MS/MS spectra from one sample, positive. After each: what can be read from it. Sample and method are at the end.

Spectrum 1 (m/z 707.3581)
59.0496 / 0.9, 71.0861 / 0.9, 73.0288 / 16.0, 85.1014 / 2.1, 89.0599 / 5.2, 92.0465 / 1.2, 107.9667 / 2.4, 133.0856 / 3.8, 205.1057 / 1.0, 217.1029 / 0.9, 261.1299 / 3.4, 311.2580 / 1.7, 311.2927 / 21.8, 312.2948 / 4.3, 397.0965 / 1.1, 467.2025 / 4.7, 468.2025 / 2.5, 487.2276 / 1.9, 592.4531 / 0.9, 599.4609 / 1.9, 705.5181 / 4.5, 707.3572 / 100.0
By mass alone: 89.0599 C4H9O2+, 85.1014 C6H13+, 73.0288 C3H5O2+. It comes off at 19.4 min.

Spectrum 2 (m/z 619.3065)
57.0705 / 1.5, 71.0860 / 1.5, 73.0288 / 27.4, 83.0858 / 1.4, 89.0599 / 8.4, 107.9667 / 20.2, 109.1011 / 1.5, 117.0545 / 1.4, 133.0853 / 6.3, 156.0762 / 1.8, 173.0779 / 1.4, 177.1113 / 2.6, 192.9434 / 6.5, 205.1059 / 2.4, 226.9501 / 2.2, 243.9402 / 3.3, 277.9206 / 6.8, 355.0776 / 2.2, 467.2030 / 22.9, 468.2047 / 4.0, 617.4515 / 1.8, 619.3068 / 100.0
By mass alone: 156.0762 C6H10N3O2+, 117.0545 C5H9O3+, 109.1011 C8H13+, 89.0599 C4H9O2+, 83.0858 C6H11+, 73.0288 C3H5O2+, 71.0860 C5H11+, 57.0705 C4H9+. It comes off at 19.4 min.

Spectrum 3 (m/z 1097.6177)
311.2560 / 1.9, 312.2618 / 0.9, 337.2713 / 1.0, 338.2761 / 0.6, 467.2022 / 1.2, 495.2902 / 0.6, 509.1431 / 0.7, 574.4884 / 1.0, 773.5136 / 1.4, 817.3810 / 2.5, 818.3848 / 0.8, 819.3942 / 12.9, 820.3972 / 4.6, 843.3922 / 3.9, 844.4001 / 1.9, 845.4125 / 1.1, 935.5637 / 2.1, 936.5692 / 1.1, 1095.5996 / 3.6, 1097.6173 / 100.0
No confident match or formula. It comes off at 19.5 min.

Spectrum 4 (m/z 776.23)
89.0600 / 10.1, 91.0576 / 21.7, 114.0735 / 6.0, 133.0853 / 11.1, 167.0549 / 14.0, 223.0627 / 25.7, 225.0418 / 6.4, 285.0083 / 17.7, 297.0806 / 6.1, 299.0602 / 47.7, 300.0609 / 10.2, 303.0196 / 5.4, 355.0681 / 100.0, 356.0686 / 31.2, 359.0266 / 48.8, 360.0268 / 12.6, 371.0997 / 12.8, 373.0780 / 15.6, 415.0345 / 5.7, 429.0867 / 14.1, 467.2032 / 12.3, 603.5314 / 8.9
Likely siloxane background ion. It comes off at 19.5 min.

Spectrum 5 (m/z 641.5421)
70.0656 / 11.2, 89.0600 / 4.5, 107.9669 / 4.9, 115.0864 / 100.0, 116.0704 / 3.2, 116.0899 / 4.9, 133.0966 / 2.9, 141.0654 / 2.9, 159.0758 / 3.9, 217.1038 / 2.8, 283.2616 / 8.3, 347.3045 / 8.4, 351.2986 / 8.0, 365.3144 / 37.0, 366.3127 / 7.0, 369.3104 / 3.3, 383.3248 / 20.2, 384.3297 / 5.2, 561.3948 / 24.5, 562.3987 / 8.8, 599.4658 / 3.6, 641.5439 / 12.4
By mass alone: 115.0864 C5H11N2O+, 70.0656 C4H8N+. It comes off at 19.5 min.

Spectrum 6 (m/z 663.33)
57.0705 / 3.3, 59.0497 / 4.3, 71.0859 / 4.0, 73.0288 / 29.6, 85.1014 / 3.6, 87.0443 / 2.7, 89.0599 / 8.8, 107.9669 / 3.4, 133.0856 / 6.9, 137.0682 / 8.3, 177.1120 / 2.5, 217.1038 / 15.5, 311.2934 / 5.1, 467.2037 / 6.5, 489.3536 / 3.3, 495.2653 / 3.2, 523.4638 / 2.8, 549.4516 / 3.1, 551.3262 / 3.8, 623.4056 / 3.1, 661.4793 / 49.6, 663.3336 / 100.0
By mass alone: 89.0599 C4H9O2+, 87.0443 C4H7O2+, 85.1014 C6H13+, 73.0288 C3H5O2+, 71.0859 C5H11+, 59.0497 C3H7O+, 57.0705 C4H9+. It comes off at 19.7 min.

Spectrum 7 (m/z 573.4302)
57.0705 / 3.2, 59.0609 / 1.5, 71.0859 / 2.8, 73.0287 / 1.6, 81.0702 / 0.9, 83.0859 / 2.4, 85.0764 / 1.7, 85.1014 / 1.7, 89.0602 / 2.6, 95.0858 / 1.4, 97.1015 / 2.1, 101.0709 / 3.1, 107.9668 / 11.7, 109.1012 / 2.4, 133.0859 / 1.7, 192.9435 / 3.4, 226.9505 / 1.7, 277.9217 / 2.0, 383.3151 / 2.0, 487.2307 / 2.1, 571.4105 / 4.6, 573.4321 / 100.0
By mass alone: 133.0859 C6H13O3+, 109.1012 C8H13+, 101.0709 C4H9N2O+, 97.1015 C7H13+, 95.0858 C7H11+, 89.0602 C4H9O2+, 85.1014 C6H13+, 85.0764 C4H9N2+, 83.0859 C6H11+, 81.0702 C6H9+, 73.0287 C3H5O2+, 71.0859 C5H11+, 59.0609 C2H7N2+, 57.0705 C4H9+. It comes off at 19.9 min.

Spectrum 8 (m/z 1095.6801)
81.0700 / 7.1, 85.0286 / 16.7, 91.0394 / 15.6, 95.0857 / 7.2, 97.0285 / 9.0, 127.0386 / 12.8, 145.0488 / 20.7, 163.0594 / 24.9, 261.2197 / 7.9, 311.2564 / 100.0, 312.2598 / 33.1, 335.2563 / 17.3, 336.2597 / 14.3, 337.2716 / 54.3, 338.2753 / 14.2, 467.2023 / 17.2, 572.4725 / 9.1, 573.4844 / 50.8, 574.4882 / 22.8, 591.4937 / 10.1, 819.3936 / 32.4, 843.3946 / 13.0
By mass alone: 97.0285 C5H5O2+, 95.0857 C7H11+, 91.0394 C3H7O3+, 85.0286 C4H5O2+, 81.0700 C6H9+. It comes off at 20.6 min.

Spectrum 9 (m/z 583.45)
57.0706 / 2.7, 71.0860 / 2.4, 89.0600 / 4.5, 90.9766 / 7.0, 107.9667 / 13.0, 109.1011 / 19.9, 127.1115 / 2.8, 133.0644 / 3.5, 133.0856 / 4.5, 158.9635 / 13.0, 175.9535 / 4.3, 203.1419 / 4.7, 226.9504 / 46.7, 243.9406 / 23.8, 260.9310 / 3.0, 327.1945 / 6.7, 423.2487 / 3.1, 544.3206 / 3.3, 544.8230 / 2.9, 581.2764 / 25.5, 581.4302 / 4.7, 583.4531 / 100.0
By mass alone: 127.1115 C8H15O+, 109.1011 C8H13+, 89.0600 C4H9O2+, 71.0860 C5H11+, 57.0706 C4H9+. It comes off at 20.7 min.

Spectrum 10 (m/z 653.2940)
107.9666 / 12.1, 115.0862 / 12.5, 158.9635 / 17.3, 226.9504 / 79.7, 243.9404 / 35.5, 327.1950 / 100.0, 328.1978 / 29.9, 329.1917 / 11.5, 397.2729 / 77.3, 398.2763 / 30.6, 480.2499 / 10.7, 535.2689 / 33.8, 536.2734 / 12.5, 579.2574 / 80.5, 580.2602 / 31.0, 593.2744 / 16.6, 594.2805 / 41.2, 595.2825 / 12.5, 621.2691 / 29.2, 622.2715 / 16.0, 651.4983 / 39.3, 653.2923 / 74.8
By mass alone: 115.0862 C5H11N2O+. It comes off at 20.9 min.

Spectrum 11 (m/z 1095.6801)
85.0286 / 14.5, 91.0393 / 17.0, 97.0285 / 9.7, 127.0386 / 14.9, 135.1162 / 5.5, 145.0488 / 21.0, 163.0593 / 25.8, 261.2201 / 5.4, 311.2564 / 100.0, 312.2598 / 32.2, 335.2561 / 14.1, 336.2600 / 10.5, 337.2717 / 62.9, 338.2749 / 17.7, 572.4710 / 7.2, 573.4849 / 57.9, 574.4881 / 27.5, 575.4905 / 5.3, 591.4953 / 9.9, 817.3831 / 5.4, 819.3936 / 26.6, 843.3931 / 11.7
By mass alone: 135.1162 C10H15+, 97.0285 C5H5O2+, 91.0393 C3H7O3+, 85.0286 C4H5O2+. It comes off at 21.3 min.

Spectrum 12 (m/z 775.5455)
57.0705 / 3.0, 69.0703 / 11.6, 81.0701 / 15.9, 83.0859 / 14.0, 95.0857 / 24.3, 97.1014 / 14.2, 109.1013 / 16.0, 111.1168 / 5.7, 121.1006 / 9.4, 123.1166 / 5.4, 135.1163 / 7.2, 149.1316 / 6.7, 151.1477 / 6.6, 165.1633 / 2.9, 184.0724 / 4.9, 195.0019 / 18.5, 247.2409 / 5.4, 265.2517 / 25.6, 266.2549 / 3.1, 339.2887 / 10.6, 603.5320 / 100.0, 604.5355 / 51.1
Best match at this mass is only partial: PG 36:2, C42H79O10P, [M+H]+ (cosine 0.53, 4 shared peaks). By mass alone: 151.1477 C11H19+, 149.1316 C11H17+, 135.1163 C10H15+, 123.1166 C9H15+, 121.1006 C9H13+, 111.1168 C8H15+, 109.1013 C8H13+, 97.1014 C7H13+, 95.0857 C7H11+, 83.0859 C6H11+, 81.0701 C6H9+, 69.0703 C5H9+. It comes off at 21.4 min.

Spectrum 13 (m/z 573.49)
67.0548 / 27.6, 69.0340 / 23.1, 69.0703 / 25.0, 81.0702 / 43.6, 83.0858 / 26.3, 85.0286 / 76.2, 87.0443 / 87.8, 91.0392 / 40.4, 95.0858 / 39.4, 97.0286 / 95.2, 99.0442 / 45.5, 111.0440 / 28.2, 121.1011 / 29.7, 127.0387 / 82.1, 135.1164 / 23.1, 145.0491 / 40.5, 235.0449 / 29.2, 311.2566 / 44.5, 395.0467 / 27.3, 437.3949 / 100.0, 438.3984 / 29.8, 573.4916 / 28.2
By mass alone: 135.1164 C10H15+, 127.0387 C6H7O3+, 121.1011 C9H13+, 111.0440 C6H7O2+, 99.0442 C5H7O2+, 97.0286 C5H5O2+, 95.0858 C7H11+, 91.0392 C3H7O3+, 87.0443 C4H7O2+, 85.0286 C4H5O2+, 83.0858 C6H11+, 81.0702 C6H9+, 69.0703 C5H9+, 69.0340 C4H5O+, 67.0548 C5H7+. It comes off at 21.4 min.

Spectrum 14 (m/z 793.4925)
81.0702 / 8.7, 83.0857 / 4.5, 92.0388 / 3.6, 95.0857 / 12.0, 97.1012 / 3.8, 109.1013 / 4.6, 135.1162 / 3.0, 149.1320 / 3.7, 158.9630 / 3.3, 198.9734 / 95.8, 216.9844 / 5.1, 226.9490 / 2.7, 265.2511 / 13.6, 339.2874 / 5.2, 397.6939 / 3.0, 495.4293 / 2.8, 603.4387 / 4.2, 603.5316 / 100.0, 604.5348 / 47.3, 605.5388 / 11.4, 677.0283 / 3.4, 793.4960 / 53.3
By mass alone: 95.0857 C7H11+, 81.0702 C6H9+. It comes off at 21.5 min.

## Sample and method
Organism: Nostoc punctiforme
Acquired on: Q Exactive
Preparation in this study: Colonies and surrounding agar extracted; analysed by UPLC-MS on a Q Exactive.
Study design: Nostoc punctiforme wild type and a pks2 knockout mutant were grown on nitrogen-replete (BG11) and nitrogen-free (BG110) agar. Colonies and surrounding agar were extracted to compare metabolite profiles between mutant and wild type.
Sample metadata: genotype: pks2 knockout; strain: ATCC 29133 (PCC 73102); extract: agar surrounding colonies
Title: Nostoc punctiforme ATCC 29133
